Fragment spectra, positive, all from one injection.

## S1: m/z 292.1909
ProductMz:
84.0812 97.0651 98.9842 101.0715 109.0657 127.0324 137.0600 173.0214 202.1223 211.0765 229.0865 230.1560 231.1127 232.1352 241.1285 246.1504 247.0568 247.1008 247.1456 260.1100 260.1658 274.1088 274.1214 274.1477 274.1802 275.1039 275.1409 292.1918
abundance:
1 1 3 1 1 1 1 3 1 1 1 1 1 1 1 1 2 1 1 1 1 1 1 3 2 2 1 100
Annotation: Ion formula probably C17H26NO3+. RT = 44 s

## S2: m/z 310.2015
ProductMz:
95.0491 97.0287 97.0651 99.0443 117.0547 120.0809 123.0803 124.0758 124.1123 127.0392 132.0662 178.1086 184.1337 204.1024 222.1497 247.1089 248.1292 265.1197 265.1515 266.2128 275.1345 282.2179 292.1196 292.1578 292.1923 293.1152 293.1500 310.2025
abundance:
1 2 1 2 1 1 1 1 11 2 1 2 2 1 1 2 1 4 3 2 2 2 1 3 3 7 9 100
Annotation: Ion formula probably C17H28NO4+. RT = 161 s

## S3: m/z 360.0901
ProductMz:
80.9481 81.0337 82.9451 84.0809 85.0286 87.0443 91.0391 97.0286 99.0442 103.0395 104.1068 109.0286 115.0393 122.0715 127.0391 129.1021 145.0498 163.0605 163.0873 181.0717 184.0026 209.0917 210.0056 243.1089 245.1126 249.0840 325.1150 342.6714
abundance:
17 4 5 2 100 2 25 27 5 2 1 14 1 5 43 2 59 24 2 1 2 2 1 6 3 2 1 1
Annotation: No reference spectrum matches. Ranked ion formulas (unconfirmed): C18H18NO5S+ (75% of fragment height). If right, neutral C18H17NO5S, [M+H]+. Under C18H18NO5S+: assigned ions: 163.0605 C6H11O5+, 145.0498 C6H9O4+, 127.0391 C6H7O3+, 109.0286 C6H5O2+, 99.0442 C5H7O2+, 97.0286 C5H5O2+, 91.0391 C3H7O3+, 85.0286 C4H5O2+. RT = 38 s

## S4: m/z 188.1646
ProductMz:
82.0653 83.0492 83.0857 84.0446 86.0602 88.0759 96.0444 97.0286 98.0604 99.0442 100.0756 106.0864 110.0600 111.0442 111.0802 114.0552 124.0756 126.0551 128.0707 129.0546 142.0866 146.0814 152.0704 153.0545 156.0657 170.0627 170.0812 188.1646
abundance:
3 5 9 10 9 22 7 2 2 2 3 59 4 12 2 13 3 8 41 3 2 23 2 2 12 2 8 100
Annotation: C10H22NO2+; most likely C10H21NO2 as [M+H]+. No structure assigned. RT = 83 s

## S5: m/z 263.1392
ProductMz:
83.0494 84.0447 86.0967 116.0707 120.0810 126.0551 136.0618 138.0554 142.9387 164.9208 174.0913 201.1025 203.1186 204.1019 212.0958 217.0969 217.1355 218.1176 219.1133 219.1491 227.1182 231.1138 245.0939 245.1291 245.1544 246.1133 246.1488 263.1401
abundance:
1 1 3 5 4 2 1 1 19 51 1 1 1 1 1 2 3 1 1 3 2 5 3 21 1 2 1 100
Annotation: Ion formula C14H19N2O3+; adduct and structure open. This scan alone may not settle the call. RT = 45 s

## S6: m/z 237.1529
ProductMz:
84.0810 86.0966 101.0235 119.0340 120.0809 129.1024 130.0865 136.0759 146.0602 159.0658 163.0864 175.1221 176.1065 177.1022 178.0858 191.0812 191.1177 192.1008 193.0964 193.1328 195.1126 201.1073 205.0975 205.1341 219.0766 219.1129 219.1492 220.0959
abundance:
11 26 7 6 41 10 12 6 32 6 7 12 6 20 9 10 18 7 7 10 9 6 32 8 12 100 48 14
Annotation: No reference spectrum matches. No formula scored well. RT = 40 s

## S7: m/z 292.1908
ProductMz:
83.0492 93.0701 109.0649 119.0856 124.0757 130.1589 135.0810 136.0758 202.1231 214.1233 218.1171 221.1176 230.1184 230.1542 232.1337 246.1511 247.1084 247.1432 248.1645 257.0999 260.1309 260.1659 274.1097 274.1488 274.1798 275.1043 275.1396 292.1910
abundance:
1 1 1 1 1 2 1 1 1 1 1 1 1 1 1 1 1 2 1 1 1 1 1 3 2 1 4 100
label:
[C5H7O+] [C7H9+ (C10H17NO3 lost)] [C7H9O+ (C10H17NO2 lost)] [C9H11+ (C8H15NO3 lost)] [C7H10NO+ (C10H16O2 lost)] [C8H20N+ (C9H6O3 lost)] [C9H11O+ (C8H15NO2 lost)] [C8H10NO+ (C9H16O2 lost)] [C13H16NO+ (C4H10O2 lost)] [C14H16NO+ (C3H10O2 lost)] [C13H16NO2+ (C4H10O lost)] [C13H17O3+ (C4H9N lost)] [C14H16NO2+ (C3H10O lost)] [C15H20NO+ (C2H6O2 lost)] [C14H18NO2+ (C3H8O lost)] - - - [C15H22NO2+ (C2H4O lost)] - - - - - [C17H24NO2+ (H2O lost)] - - [precursor]
Annotation: C17H26NO3+; most likely C17H25NO3 as [M+H]+. No structure assigned. RT = 163 s

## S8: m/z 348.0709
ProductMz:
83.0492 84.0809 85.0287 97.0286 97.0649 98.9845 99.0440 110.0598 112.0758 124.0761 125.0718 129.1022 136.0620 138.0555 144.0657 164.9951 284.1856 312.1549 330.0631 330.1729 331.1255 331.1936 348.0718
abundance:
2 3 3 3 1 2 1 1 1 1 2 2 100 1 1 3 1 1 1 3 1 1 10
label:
- - - - - - - - - - - - [C5H6N5+ protonated adenine] - - - - - - - - - [precursor]
Annotation: Likely adenosine 5'-monophosphate, Nc1ncnc2c1ncn2C1OC(COP(=O)(O)O)C(O)C1O (C10H14N5O7P, [M+H]+). Likely class: Purine nucleotides. RT = 56 s.
Candidates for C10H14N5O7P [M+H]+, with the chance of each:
  adenosine 5'-monophosphate, Nc1ncnc2c1ncn2C1OC(COP(=O)(O)O)C(O)C1O, p=77%
  2'-Adenylic acid, Nc1ncnc2c1ncn2C1OC(CO)C(O)C1OP(=O)(O)O, p=5%
  3'-AMP, Nc1ncnc2c1ncn2C1OC(CO)C(OP(=O)(O)O)C1O, p=4%
  7-(5-O-phosphono-ribofuranosyl)-7H-purin-2-amine, N=c1nc2ncn(C3OC(COP(=O)(O)O)C(O)C3O)c2c[nH]1, p=3%
  other, p=11%

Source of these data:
Source given for the study: Ocean Environmental Samples
MS platform: Q Exactive
Method: Q Exactive
Title: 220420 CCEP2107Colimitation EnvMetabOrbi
